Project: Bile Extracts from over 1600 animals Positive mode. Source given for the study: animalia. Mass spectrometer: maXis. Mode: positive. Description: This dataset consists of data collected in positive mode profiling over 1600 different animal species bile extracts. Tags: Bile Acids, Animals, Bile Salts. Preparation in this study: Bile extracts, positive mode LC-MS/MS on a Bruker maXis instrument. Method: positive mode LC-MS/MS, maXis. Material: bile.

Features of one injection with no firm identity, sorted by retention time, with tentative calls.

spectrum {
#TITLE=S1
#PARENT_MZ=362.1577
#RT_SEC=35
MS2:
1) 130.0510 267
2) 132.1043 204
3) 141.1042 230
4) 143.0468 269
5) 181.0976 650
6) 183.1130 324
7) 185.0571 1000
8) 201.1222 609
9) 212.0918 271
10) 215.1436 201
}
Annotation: Unassigned.

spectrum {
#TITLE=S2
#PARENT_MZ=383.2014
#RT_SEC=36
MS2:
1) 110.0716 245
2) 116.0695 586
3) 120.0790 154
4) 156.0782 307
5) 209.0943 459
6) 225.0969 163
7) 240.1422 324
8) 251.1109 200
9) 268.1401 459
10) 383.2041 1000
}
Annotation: Fragments with one fitting formula: 116.0695 C5H10NO2+.

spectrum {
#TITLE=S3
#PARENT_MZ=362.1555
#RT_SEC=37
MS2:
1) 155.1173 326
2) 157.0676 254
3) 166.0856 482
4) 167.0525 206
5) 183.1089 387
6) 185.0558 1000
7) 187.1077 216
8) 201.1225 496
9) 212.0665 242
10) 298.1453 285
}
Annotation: Unknown.

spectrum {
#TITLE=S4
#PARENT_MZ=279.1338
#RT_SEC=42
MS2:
1) 105.0705 108 C8H9+
2) 113.1079 95 C6H13N2+
3) 116.0678 268
4) 119.0455 178 C3H7N2O3+
5) 136.0763 1000 C8H10NO+
6) 138.0555 88 C7H8NO2+
7) 149.0273 188
8) 215.1357 106
9) 217.0944 82 C12H13N2O2+
10) 234.1886 91
}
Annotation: Tentative composition C14H19N2O4+. Likely class: Carboxylic acids and derivatives.

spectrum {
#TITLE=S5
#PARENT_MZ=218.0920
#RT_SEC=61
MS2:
1) 107.0474 277
2) 120.0802 122 C8H10N+
3) 131.0498 200 C9H7O+
4) 133.0521 645
5) 134.0577 199
6) 146.0615 664 C9H8NO+
7) 148.0755 906 C9H10NO+
8) 190.0967 132 C10H12N3O+
9) 203.0681 461
10) 218.0923 1000 precursor
}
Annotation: Tentative composition C11H12N3O2+. A better scan would help confirm this.

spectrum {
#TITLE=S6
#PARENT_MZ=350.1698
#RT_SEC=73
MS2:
1) 105.0696 54 C8H9+
2) 116.0709 104 C5H10NO2+
3) 119.0485 56 C8H7O+
4) 120.0800 75 C8H10N+
5) 126.0531 58 C6H8NO2+
6) 132.1051 55
7) 136.0752 1000 C8H10NO+
8) 137.0798 107
9) 189.0875 70 C7H13N2O4+
10) 207.1142 232
}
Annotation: [M+H]+ of C17H23N3O5; a weak lead is Ala-Tyr-Pro, CC(N)C(=O)NC(Cc1ccc(O)cc1)C(=O)N1CCCC1C(=O)O or something close to it. Likely class: Carboxylic acids and derivatives.
Chance of each structure for C17H23N3O5 [M+H]+: Ala-Tyr-Pro, CC(N)C(=O)NC(Cc1ccc(O)cc1)C(=O)N1CCCC1C(=O)O 0.26; Tyr-Ala-Pro, CC(NC(=O)C(N)Cc1ccc(O)cc1)C(=O)N1CCCC1C(=O)O 0.14; something else 0.60

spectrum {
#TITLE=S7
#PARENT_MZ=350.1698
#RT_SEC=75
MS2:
1) 116.0710 223 C5H10NO2+
2) 119.0479 59 C8H7O+
3) 136.0752 1000 C8H10NO+
4) 137.0810 75
5) 144.0705 49
6) 152.0874 35
7) 189.0781 34
8) 190.0878 40
9) 207.1142 195
10) 208.1142 48
}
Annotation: [M+H]+ of C17H23N3O5; a weak lead is Ala-Tyr-Pro, CC(N)C(=O)NC(Cc1ccc(O)cc1)C(=O)N1CCCC1C(=O)O or something close to it.
Chance of each structure for C17H23N3O5 [M+H]+: Ala-Tyr-Pro, CC(N)C(=O)NC(Cc1ccc(O)cc1)C(=O)N1CCCC1C(=O)O 0.27; Tyr-Ala-Pro, CC(NC(=O)C(N)Cc1ccc(O)cc1)C(=O)N1CCCC1C(=O)O 0.14; something else 0.59

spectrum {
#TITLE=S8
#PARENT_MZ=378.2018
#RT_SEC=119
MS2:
1) 116.0725 244
2) 119.0498 66 C8H7O+
3) 120.0502 65
4) 136.0320 79
5) 136.0752 1000 C8H10NO+
6) 137.0755 133
7) 206.1146 71
8) 233.1311 71 C18H17+
9) 235.1459 200
10) 264.0970 65 C12H14N3O4+
}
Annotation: [M+H]+ of C19H27N3O5; probably Tyr-Val-Pro, CC(C)C(NC(=O)C(N)Cc1ccc(O)cc1)C(=O)N1CCCC1C(=O)O or a near isomer. Likely class: Carboxylic acids and derivatives.
Chance of each structure for C19H27N3O5 [M+H]+: Tyr-Val-Pro, CC(C)C(NC(=O)C(N)Cc1ccc(O)cc1)C(=O)N1CCCC1C(=O)O 0.75; something else 0.25

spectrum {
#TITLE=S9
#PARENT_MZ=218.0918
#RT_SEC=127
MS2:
1) 103.0571 174
2) 107.0501 325 C7H7O+
3) 131.0492 370 C9H7O+
4) 133.0531 708
5) 144.0813 269 C10H10N+
6) 146.0569 703
7) 148.0745 902 C9H10NO+
8) 190.1003 262
9) 203.0646 416
10) 218.0898 1000 precursor
}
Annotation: [M+H]+ of C11H11N3O2; best candidate, uncertain: CN1C(=N)NC(=O)C1=Cc1ccc(O)cc1.
Chance of each structure for C11H11N3O2 [M+H]+: CN1C(=N)NC(=O)C1=Cc1ccc(O)cc1 0.59; something else 0.41

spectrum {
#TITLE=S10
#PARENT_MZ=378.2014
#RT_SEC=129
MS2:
1) 110.0752 25
2) 116.0712 159 C5H10NO2+
3) 119.0509 44
4) 136.0757 1000 C8H10NO+
5) 137.0814 30
6) 162.1087 37
7) 218.0844 28
8) 221.0950 49 C16H13O+
9) 235.1386 135
10) 279.1345 66 C14H19N2O4+
}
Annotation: [M+H]+ of C19H27N3O5; probably Tyr-Val-Pro, CC(C)C(NC(=O)C(N)Cc1ccc(O)cc1)C(=O)N1CCCC1C(=O)O or a near isomer. Likely class: Carboxylic acids and derivatives.
Chance of each structure for C19H27N3O5 [M+H]+: Tyr-Val-Pro, CC(C)C(NC(=O)C(N)Cc1ccc(O)cc1)C(=O)N1CCCC1C(=O)O 0.76; something else 0.24

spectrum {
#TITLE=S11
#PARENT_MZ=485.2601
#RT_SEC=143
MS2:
1) 129.0644 85 C5H9N2O2+
2) 130.0671 52
3) 132.1000 192
4) 156.0730 45
5) 197.0902 150 C9H13N2O3+
6) 197.1269 1000 C10H17N2O2+
7) 198.1213 74 C9H16N3O2+
8) 243.1309 272
9) 244.1408 45
10) 245.1911 39
}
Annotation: Composition C22H37N4O8+; not identified further. A better scan would help confirm this.
Chance of each structure for C11H18N2O4 [2M+H]+: Pyroglutamylleucine, CC(C)CC(NC(=O)C1CCC(=O)N1)C(=O)O 0.30; PyroglutamylIsoleucine, CCC(C)C(NC(=O)C1CCC(=O)N1)C(=O)O 0.06; CC(C)CC1NC(=O)C(CCC(=O)O)NC1=O 0.03; something else 0.61

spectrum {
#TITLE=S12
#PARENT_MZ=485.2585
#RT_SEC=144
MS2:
1) 112.0862 49 C5H10N3+
2) 132.1009 156 C6H14NO2+
3) 138.0638 54
4) 157.1314 52 C8H17N2O+
5) 171.1160 50 C13H15+
6) 197.1282 1000 C10H17N2O2+
7) 198.1336 113
8) 225.1228 65 C11H17N2O3+
9) 243.1335 149 C11H19N2O4+
10) 244.1066 47 C13H14N3O2+
}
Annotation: Composition C22H37N4O8+; not identified further. A better scan would help confirm this.
Chance of each structure for C11H18N2O4 [2M+H]+: Pyroglutamylleucine, CC(C)CC(NC(=O)C1CCC(=O)N1)C(=O)O 0.30; PyroglutamylIsoleucine, CCC(C)C(NC(=O)C1CCC(=O)N1)C(=O)O 0.06; CC(C)CC1NC(=O)C(CCC(=O)O)NC1=O 0.03; something else 0.61

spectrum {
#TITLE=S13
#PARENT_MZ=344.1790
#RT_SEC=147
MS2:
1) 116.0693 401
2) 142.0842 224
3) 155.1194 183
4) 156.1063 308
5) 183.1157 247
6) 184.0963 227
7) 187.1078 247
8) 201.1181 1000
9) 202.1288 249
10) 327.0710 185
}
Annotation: Fragments with one fitting formula: 155.1194 C8H15N2O+, 116.0693 C5H10NO2+.

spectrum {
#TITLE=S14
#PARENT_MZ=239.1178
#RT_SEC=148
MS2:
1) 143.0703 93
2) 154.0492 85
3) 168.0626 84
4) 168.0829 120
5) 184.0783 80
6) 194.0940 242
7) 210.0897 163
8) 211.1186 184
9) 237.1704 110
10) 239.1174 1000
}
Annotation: Tentative composition C15H15N2O+.

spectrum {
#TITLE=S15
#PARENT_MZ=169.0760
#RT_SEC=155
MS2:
1) 115.0540 204 C9H7+
2) 116.0517 29
3) 141.0562 12
4) 142.0612 43
5) 143.0668 14
6) 144.0179 14
7) 165.0508 15
8) 167.0586 18
9) 169.0770 1000 precursor
}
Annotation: [M+H]+ of C11H8N2; best candidate, uncertain: Norharman, c1ccc2c(c1)[nH]c1cnccc12. A better scan would help confirm this.
Chance of each structure for C11H8N2 [M+H]+: Norharman, c1ccc2c(c1)[nH]c1cnccc12 0.58; Carboline, c1ccc2c(c1)[nH]c1ncccc12 0.04; something else 0.38

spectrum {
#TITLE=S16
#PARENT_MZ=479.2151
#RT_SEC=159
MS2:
1) 116.0702 269 C5H10NO2+
2) 120.0815 260 C8H10N+
3) 136.0721 121 C3H10N3O3+
4) 175.0841 86
5) 202.0983 91 C11H12N3O+
6) 217.1149 261
7) 227.1038 110
8) 235.1070 1000 C12H15N2O3+
9) 236.1065 104 C16H14NO+
10) 263.1066 183 C18H15O2+
}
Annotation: Ion C22H31N4O8+, likely [M+H]+ of C22H30N4O8; structure open. Likely class: Polypeptides.
Chance of each structure for C22H30N4O8 [M+H]+: CC(O)C(NC(=O)C(Cc1ccccc1)NC(=O)C(N)CC(=O)O)C(=O)N1CCCC1C(=O)O (in silico) 0.21; something else 0.79

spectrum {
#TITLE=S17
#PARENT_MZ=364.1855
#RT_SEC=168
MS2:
1) 116.0709 578 C5H10NO2+
2) 120.0808 777 C8H10N+
3) 121.0860 201
4) 136.0766 229 C8H10NO+
5) 176.1071 347 C11H14NO+
6) 177.0994 136
7) 219.1507 285 C13H19N2O+
8) 221.1283 1000 C12H17N2O2+
9) 222.1291 190
10) 273.1102 115 C16H17O4+
}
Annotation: Tentative composition C18H26N3O5+.
Chance of each structure for C18H25N3O5 [M+H]+: Thr-Phe-Pro, CC(O)C(N)C(=O)NC(Cc1ccccc1)C(=O)N1CCCC1C(=O)O 0.20; Phe-Thr-Pro, CC(O)C(NC(=O)C(N)Cc1ccccc1)C(=O)N1CCCC1C(=O)O 0.06; something else 0.74

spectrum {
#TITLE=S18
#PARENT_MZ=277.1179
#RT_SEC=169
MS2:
1) 103.0561 141
2) 108.0447 632 C6H6NO+
3) 120.0798 1000 C8H10N+
4) 124.0861 450
5) 149.0300 125
6) 156.0111 377
7) 167.0825 413 C8H11N2O2+
8) 204.0429 965
9) 213.1146 210
10) 231.1062 150
}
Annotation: Ion C14H17N2O4+, likely [M+H]+ of C14H16N2O4; structure open. A better scan would help confirm this.

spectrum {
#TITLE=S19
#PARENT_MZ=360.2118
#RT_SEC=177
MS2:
1) 116.0702 240 C5H10NO2+
2) 120.0804 337 C8H10N+
3) 141.1030 185 C7H13N2O+
4) 156.1005 261 C8H14NO2+
5) 178.0560 59
6) 183.1118 106 C9H15N2O2+
7) 201.1215 1000 C9H17N2O3+
8) 202.1268 77
9) 212.0868 70 C5H14N3O6+
10) 219.1498 90 C13H19N2O+
}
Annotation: Ion C16H30N3O6+, likely [M+H]+ of C16H29N3O6; structure open.

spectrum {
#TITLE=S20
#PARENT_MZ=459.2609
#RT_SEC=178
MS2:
1) 110.0728 67
2) 116.0705 121 C5H10NO2+
3) 120.0813 265 C8H10N+
4) 197.1290 57 C10H17N2O2+
5) 213.1227 1000 C10H17N2O3+
6) 214.1193 101 C9H16N3O3+
7) 217.0775 60 C15H9N2+
8) 217.1330 66 C13H17N2O+
9) 219.1480 188 C13H19N2O+
10) 245.1260 90
}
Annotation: Tentative composition C24H35N4O5+.

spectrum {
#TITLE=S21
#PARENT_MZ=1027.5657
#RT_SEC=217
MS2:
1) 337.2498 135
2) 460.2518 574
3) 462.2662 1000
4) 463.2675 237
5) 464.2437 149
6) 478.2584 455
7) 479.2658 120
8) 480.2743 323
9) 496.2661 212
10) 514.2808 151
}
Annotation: [2M+H]+ of C26H43NO7S; a weak lead is CC(CCC(=O)NCCS(=O)(=O)O)C1CCC2C3C(O)CC4CC(O)CCC4(C)C3CC(=O)C12C or something close to it. Likely class: Steroids and steroid derivatives. Another ion of the same compound would help confirm this.

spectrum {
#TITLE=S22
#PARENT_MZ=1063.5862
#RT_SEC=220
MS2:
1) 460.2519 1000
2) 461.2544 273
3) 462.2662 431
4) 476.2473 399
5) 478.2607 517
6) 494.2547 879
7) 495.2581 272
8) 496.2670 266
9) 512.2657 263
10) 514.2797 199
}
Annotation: Ion C52H91N2O16S2+, likely [2M+H]+ of C26H45NO8S; structure open. Likely class: Steroids and steroid derivatives. Another ion of the same compound would help confirm this.

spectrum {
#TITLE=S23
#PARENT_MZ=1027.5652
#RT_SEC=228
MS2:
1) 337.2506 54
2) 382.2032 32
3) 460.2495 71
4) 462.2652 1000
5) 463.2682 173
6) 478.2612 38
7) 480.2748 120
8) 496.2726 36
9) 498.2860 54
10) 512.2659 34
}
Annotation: Tentative composition C52H87N2O14S2+. Likely class: Steroids and steroid derivatives.

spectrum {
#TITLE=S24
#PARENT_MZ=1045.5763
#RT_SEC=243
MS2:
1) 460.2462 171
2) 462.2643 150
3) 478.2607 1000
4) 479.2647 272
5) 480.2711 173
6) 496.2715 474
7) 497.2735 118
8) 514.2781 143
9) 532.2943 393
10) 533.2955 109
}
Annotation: Tentative composition C52H89N2O15S2+. Another ion of the same compound would help confirm this.

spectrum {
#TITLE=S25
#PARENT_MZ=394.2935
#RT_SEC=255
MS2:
1) 171.1180 88 C13H15+
2) 185.1318 131 C14H17+
3) 199.1474 153 C15H19+
4) 279.2086 114 C21H27+
5) 281.2251 1000 C21H29+
6) 282.2289 222
7) 305.2248 128 C23H29+
8) 323.2359 515 C23H31O+
9) 324.2402 111
10) 340.2607 313 C23H34NO+
}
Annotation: Tentative composition C23H40NO4+. Likely class: Steroids and steroid derivatives.

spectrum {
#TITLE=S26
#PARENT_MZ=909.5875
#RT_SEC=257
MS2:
1) 337.2511 88
2) 462.2654 1000
3) 463.2687 289
4) 464.2705 91
5) 480.2760 591
6) 481.2815 234
7) 482.2775 67 C25H40NO8+
8) 498.2858 73
9) 516.2995 155 C29H42NO7+
10) 517.3033 63
}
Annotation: Tentative composition C52H81N2O11+. Another ion of the same compound would help confirm this.

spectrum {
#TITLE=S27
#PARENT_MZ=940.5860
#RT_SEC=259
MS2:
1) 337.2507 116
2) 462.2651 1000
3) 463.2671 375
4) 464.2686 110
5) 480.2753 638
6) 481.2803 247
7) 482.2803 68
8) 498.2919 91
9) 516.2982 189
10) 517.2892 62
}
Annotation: Tentative composition C52H82N3O12+. Another ion of the same compound would help confirm this.

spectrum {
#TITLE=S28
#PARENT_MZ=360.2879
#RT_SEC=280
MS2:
1) 147.1177 487 C11H15+
2) 159.1168 623 C12H15+
3) 161.1321 546 C12H17+
4) 173.1324 581 C13H17+
5) 175.1479 636 C13H19+
6) 199.1475 589 C15H19+
7) 201.1638 584 C15H21+
8) 283.2398 863 C21H31+
9) 341.2453 1000
10) 360.2862 742 precursor
}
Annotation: Composition C23H38NO2+; not identified further. Likely class: Steroids and steroid derivatives. A better scan would help confirm this.

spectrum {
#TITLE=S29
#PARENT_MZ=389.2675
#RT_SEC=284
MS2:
1) 147.1180 709 C11H15+
2) 159.1166 611 C12H15+
3) 185.1325 628 C14H17+
4) 197.1245 590
5) 199.1470 680 C15H19+
6) 215.1791 645 C16H23+
7) 353.2395 667
8) 355.2591 780
9) 371.2571 603 C24H35O3+
10) 373.2686 1000
}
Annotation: Composition C24H37O4+; not identified further. Likely class: Steroids and steroid derivatives.

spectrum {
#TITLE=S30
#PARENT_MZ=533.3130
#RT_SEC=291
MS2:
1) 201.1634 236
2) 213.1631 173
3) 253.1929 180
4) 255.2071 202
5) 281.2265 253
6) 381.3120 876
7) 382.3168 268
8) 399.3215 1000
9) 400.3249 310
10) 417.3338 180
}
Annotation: Composition C27H49O8S+; not identified further. Much of the strong signal is not assigned to this ion.
